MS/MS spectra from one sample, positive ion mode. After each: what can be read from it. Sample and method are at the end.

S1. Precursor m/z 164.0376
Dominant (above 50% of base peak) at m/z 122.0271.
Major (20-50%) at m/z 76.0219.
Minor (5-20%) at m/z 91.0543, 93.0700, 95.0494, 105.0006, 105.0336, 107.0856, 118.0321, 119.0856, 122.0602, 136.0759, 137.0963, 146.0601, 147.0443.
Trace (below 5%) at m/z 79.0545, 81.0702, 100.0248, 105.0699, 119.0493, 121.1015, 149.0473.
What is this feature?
[M+H]+ of C5H9NO3S; best candidate, uncertain: N-acetyl-l-cysteine, CC(=O)NC(CS)C(=O)O. Class: Carboxylic acids and derivatives. A better scan would help confirm this. Estimated probability 0.55. Observed at 3.4 min.
Fragment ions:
76.0219 C2H6NS+ (C3H4O3 lost)
105.0006 C3H5O2S+ (C2H5NO lost)
118.0321 C4H8NOS+ (CH2O2 lost)
122.0271 C3H8NO2S+ (C2H2O lost)
Candidates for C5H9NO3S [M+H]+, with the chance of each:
N-acetyl-l-cysteine, CC(=O)NC(CS)C(=O)O, p=0.55
something else, p=0.45

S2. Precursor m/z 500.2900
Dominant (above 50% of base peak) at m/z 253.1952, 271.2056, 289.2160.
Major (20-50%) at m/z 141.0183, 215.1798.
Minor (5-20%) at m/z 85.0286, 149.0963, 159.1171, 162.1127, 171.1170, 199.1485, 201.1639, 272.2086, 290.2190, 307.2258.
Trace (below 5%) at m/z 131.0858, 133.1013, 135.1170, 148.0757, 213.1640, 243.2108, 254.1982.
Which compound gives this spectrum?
Fragments with one fitting formula: 171.1170 C13H15+, 162.1127 C7H16NO3+, 159.1171 C12H15+, 149.0963 C10H13O+, 85.0286 C4H5O2+. No confident formula. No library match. Observed at 3.6 min.

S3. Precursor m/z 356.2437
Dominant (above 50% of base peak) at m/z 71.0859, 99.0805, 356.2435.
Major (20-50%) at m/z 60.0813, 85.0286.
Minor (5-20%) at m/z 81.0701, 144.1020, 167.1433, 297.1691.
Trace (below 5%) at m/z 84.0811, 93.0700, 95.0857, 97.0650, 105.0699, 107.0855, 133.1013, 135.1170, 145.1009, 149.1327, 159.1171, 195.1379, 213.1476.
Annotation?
Tentatively the lipid CAR 12:2;O (C19H33NO5, [M+H]+). Estimated probability 0.83. Observed at 3.3 min.
Fragment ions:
60.0813 C3H10N+
71.0859 C5H11+
81.0701 C6H9+
85.0286 C4H5O2+
93.0700 C7H9+
97.0650 C6H9O+
99.0805 C6H11O+
107.0855 C8H11+
133.1013 C10H13+
135.1170 C10H15+
144.1020 C7H14NO2+
149.1327 C11H17+
167.1433 C11H19O+
297.1691 C16H25O5+ (C3H9N lost)
356.2435 C19H34NO5+ (precursor)

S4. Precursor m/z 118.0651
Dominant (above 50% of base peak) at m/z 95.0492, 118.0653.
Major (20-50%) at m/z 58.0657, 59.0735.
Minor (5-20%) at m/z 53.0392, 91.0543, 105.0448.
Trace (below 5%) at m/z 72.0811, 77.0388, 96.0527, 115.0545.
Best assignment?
Ion formula C8H8N+; adduct and structure open. Observed at 3.8 min.

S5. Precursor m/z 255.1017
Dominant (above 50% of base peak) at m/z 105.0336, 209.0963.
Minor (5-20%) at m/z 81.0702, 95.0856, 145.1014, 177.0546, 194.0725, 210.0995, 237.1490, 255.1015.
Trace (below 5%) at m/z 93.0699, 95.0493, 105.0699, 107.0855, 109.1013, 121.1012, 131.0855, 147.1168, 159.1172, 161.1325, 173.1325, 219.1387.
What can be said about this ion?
Likely Ketoprofen, CC(C(=O)O)c1cccc(C(=O)c2ccccc2)c1 (C16H14O3, [M+H]+). Class: Benzene and substituted derivatives. Estimated probability 0.72. Observed at 4.0 min.
Fragment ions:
81.0702 C6H9+
105.0336 C7H5O+ benzoyl
177.0546 C10H9O3+ from *C(=O)c1cccc(C(C)C(=O)O)c1
209.0963 C15H13O+ (CH2O2 lost)
255.1015 C16H15O3+ (precursor)
Candidates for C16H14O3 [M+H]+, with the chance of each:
Ketoprofen, CC(C(=O)O)c1cccc(C(=O)c2ccccc2)c1, p=0.72
something else, p=0.28

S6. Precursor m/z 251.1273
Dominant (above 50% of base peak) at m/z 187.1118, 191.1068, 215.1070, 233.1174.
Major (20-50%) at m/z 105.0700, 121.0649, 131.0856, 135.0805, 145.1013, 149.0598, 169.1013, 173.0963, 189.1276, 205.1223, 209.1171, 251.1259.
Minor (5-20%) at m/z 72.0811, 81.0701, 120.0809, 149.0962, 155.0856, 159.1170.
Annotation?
Neutral losses: H2O to 233.1174, 2 H2O to 215.1070, C2H4O2 to 191.1068, CH2O2 + H2O to 187.1118. Fragments with one fitting formula: 159.1170 C12H15+, 149.0962 C10H13O+, 145.1013 C11H13+, 135.0805 C9H11O+, 131.0856 C10H11+, 121.0649 C8H9O+, 120.0809 C8H10N+, 105.0700 C8H9+, 81.0701 C6H9+, 72.0811 C4H10N+. Commonly read as 120.0809 (phenylalanine immonium), though other structures fit. No confident formula. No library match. Observed at 3.5 min.

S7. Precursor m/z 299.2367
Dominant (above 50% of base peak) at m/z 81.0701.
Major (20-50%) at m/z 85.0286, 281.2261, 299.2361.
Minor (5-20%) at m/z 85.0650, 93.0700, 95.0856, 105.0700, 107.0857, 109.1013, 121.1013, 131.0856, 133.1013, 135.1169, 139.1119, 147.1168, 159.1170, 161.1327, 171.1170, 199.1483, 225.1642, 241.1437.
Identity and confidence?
[M+H-H2O]+ of C21H32O2; best candidate, uncertain: pregnenolone, CC(=O)C1CCC2C3CC=C4CC(O)CCC4(C)C3CCC12C. Class: Steroids and steroid derivatives. Estimated probability 0.66. Observed at 3.5 min.
Fragment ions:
81.0701 C6H9+
85.0650 C5H9O+
93.0700 C7H9+
95.0856 C7H11+
105.0700 C8H9+
107.0857 C8H11+
109.1013 C8H13+
121.1013 C9H13+
131.0856 C10H11+
133.1013 C10H13+
135.1169 C10H15+
139.1119 C9H15O+
147.1168 C11H15+
159.1170 C12H15+
161.1327 C12H17+
171.1170 C13H15+
199.1483 C15H19+
225.1642 C17H21+ (C4H10O lost)
281.2261 C21H29+ (H2O lost)
299.2361 C21H31O+ (precursor)
Candidates, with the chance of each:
pregnenolone, CC(=O)C1CCC2C3CC=C4CC(O)CCC4(C)C3CCC12C as [M+H-H2O]+, p=0.66
CC(=O)C1CCC2C3C=CC4=CCCCC4(C)C3CCC12C as [M+H]+, p=0.16
something else, p=0.18

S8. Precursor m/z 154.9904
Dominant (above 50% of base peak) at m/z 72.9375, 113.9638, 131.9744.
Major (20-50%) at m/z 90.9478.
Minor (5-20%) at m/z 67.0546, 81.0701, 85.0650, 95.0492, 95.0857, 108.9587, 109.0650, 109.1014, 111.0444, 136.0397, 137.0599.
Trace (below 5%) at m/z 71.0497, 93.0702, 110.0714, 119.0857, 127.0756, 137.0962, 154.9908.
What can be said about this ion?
Reads as inorganic or metal-containing ion. Estimated probability 0.80. Observed at 4.2 min.

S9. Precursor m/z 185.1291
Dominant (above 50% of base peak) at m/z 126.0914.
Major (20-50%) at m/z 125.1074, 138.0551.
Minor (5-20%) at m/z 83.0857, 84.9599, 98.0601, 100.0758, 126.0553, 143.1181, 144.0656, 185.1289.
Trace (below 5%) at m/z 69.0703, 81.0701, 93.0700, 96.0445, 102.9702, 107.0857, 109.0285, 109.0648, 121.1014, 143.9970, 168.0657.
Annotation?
Ion C9H17N2O2+, likely [M+H]+ of C9H16N2O2; structure open. Estimated probability 0.86. Observed at 3.7 min.
Fragment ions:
83.0857 C6H11+
98.0601 C5H8NO+ (C4H9NO lost)
100.0758 C5H10NO+ (C4H7NO lost)
125.1074 C7H13N2+ (C2H4O2 lost)
126.0553 C6H8NO2+ (C3H9N lost)
126.0914 C7H12NO+ (C2H5NO lost)
143.1181 C7H15N2O+ (C2H2O lost)
185.1289 C9H17N2O2+ (precursor)
Candidates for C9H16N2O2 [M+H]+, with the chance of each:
N-[3-(2-oxopyrrolidin-1-yl)propyl]acetamide, CC(=O)NCCCN1CCCC1=O, p=0.42
something else, p=0.58

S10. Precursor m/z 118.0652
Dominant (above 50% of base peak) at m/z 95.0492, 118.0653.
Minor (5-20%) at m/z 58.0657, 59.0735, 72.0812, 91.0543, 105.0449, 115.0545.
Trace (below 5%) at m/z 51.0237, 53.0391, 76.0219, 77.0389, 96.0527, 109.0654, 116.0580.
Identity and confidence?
Ion formula C8H8N+; adduct and structure open. Observed at 3.3 min.

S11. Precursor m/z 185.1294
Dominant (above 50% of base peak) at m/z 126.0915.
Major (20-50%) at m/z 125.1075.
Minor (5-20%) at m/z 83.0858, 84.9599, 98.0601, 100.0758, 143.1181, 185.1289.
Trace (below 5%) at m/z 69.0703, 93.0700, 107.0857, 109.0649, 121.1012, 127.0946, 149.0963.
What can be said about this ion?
Ion C9H17N2O2+, likely [M+H]+ of C9H16N2O2; structure open. Estimated probability 0.87. Observed at 4.1 min.
Fragment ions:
83.0858 C6H11+
98.0601 C5H8NO+ (C4H9NO lost)
100.0758 C5H10NO+ (C4H7NO lost)
125.1075 C7H13N2+ (C2H4O2 lost)
126.0915 C7H12NO+ (C2H5NO lost)
143.1181 C7H15N2O+ (C2H2O lost)
185.1289 C9H17N2O2+ (precursor)
Candidates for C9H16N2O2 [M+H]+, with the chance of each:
N-[3-(2-oxopyrrolidin-1-yl)propyl]acetamide, CC(=O)NCCCN1CCCC1=O, p=0.43
something else, p=0.57

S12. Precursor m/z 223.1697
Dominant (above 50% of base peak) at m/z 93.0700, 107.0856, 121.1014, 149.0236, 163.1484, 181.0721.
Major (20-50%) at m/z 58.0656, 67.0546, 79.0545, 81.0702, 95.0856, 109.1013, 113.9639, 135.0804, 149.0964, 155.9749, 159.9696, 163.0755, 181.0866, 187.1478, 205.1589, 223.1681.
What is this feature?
Ion formula C14H23O2+; adduct and structure open. Estimated probability 1.00. Observed at 4.0 min.
Fragment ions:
67.0546 C5H7+
79.0545 C6H7+
81.0702 C6H9+
93.0700 C7H9+
95.0856 C7H11+
107.0856 C8H11+
109.1013 C8H13+
121.1014 C9H13+
135.0804 C9H11O+ (C5H12O lost)
149.0964 C10H13O+ (C4H10O lost)
163.1484 C12H19+ (C2H4O2 lost)
187.1478 C14H19+ (2 H2O lost)
205.1589 C14H21O+ (H2O lost)
223.1681 C14H23O2+ (precursor)

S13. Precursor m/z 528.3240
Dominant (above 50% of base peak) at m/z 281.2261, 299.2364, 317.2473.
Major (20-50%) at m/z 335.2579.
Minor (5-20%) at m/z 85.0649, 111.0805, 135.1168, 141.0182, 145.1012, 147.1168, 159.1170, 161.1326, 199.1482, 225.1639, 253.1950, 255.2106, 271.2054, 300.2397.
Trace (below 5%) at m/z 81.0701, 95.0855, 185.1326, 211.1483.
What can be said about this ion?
Fragments with one fitting formula: 161.1326 C12H17+, 159.1170 C12H15+, 147.1168 C11H15+, 145.1012 C11H13+, 135.1168 C10H15+, 111.0805 C7H11O+, 85.0649 C5H9O+. No confident formula. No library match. Observed at 3.7 min.

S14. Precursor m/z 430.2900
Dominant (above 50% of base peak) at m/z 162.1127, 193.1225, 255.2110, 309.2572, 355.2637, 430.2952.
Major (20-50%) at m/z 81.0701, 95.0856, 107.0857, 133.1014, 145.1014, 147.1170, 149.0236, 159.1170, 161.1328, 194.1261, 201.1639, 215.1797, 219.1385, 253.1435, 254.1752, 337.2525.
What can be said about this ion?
Fragments with one fitting formula: 162.1127 C7H16NO3+, 161.1328 C12H17+, 159.1170 C12H15+, 147.1170 C11H15+, 145.1014 C11H13+, 133.1014 C10H13+, 107.0857 C8H11+, 95.0856 C7H11+, 81.0701 C6H9+. No confident formula. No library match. Observed at 3.6 min.

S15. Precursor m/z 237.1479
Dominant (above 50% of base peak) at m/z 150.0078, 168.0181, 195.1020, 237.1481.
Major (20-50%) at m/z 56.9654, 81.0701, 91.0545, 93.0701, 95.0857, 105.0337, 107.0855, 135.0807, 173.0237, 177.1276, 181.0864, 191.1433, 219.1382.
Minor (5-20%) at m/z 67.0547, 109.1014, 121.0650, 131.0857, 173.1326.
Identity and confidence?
Ion formula C14H21O3+; adduct and structure open. A better scan would help confirm this. Estimated probability 0.92. Observed at 4.2 min.
Fragment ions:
67.0547 C5H7+
81.0701 C6H9+
91.0545 C7H7+
93.0701 C7H9+
95.0857 C7H11+
105.0337 C7H5O+
107.0855 C8H11+
109.1014 C8H13+
121.0650 C8H9O+
131.0857 C10H11+
135.0807 C9H11O+
173.1326 C13H17+ (CH2O2 + H2O lost)
177.1276 C12H17O+ (C2H4O2 lost)
181.0864 C10H13O3+ (C4H8 lost)
191.1433 C13H19O+ (CH2O2 lost)
195.1020 C11H15O3+ (C3H6 lost)
219.1382 C14H19O2+ (H2O lost)
237.1481 C14H21O3+ (precursor)

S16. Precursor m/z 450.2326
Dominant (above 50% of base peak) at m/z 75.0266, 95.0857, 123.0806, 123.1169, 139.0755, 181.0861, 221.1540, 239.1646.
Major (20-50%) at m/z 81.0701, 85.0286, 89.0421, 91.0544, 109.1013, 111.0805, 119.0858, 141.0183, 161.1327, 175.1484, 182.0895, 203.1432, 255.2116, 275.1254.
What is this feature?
Ion C20H36NO10+, likely [M+NH4]+ of C20H32O10; structure open. A better scan would help confirm this. Estimated probability 0.71. Observed at 3.4 min.
Fragment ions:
81.0701 C6H9+
85.0286 C4H5O2+
91.0544 C7H7+
95.0857 C7H11+
109.1013 C8H13+
111.0805 C7H11O+
119.0858 C9H11+
123.0806 C8H11O+
123.1169 C9H15+
139.0755 C8H11O2+
141.0183 C6H5O4+
161.1327 C12H17+
175.1484 C13H19+
181.0861 C10H13O3+
203.1432 C14H19O+
221.1540 C14H21O2+
239.1646 C14H23O3+
255.2116 C19H27+

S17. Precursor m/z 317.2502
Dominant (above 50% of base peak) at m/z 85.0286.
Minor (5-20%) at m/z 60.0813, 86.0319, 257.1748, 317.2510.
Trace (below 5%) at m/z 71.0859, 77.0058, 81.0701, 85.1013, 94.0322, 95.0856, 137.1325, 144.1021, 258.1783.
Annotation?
Fragments with one fitting formula: 85.0286 C4H5O2+, 60.0813 C3H10N+. Commonly read as 85.0286 (the acylcarnitine marker), though other structures fit. Tentative formulas, best first: C18H37O2S+ (score 0.21, explains 53%). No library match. Observed at 3.9 min.

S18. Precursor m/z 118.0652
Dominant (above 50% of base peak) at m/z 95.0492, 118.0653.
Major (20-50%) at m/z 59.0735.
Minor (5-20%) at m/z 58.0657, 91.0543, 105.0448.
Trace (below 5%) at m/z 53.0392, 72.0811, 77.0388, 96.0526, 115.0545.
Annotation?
Ion formula C8H8N+; adduct and structure open. Observed at 3.7 min.

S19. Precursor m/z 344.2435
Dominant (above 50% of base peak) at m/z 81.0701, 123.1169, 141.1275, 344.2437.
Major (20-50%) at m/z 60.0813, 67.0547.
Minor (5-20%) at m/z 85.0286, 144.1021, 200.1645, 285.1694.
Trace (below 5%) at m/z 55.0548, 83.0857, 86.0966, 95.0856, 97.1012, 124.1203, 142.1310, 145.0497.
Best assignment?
Ion C18H34NO5+, likely [M+H]+ of C18H33NO5; structure open. Estimated probability 0.86. Observed at 3.5 min.
Fragment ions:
60.0813 C3H10N+
67.0547 C5H7+
81.0701 C6H9+
85.0286 C4H5O2+
86.0966 C5H12N+
123.1169 C9H15+
141.1275 C9H17O+
144.1021 C7H14NO2+
145.0497 C6H9O4+
200.1645 C11H22NO2+
285.1694 C15H25O5+ (C3H9N lost)
344.2437 C18H34NO5+ (precursor)

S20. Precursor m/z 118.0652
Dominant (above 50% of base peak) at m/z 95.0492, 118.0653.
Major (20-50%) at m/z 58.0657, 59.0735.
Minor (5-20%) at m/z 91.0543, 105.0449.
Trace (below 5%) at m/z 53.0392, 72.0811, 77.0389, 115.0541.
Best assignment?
Ion formula C8H8N+; adduct and structure open. Observed at 4.2 min.

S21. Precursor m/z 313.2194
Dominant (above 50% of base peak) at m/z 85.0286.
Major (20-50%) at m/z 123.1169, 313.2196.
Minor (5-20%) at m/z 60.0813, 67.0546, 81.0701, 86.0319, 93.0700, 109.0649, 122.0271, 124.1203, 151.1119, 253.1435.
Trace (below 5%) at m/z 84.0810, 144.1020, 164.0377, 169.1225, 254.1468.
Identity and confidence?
Fragments with one fitting formula: 151.1119 C10H15O+, 123.1169 C9H15+, 109.0649 C7H9O+, 93.0700 C7H9+, 85.0286 C4H5O2+, 81.0701 C6H9+, 67.0546 C5H7+, 60.0813 C3H10N+. Commonly read as 85.0286 (the acylcarnitine marker), though other structures fit. No confident formula. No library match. Observed at 3.2 min.

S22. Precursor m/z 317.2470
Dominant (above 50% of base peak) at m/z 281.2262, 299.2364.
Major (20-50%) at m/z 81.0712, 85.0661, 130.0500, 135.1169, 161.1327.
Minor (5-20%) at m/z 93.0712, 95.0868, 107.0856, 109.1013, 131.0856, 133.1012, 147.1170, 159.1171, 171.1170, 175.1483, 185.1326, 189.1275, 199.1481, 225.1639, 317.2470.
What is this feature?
[M+H]+ of C21H32O2; best candidate, uncertain: pregnenolone, CC(=O)C1CCC2C3CC=C4CC(O)CCC4(C)C3CCC12C. Class: Steroids and steroid derivatives. Estimated probability 0.52. Observed at 3.4 min.
Fragment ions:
107.0856 C8H11+
109.1013 C8H13+
131.0856 C10H11+
133.1012 C10H13+
135.1169 C10H15+
147.1170 C11H15+
159.1171 C12H15+
161.1327 C12H17+
171.1170 C13H15+
175.1483 C13H19+
185.1326 C14H17+
189.1275 C13H17O+
199.1481 C15H19+
281.2262 C21H29+ (2 H2O lost)
299.2364 C21H31O+ (H2O lost)
317.2470 C21H33O2+ (precursor)
Candidates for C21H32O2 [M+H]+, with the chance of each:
pregnenolone, CC(=O)C1CCC2C3CC=C4CC(O)CCC4(C)C3CCC12C, p=0.52
CC(=O)C1CCC2C3CC=C4CCCC(O)C4(C)C3CCC12C, p=0.05
something else, p=0.43

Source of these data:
Organism or sample type: Homo sapiens
Acquired on: Q Exactive
Clinical group: healthy
Extract: methanol
Method: C18 positive ESI, Q Exactive
Material: urine
Title: Amerindians UrbanizationGradient
Accession: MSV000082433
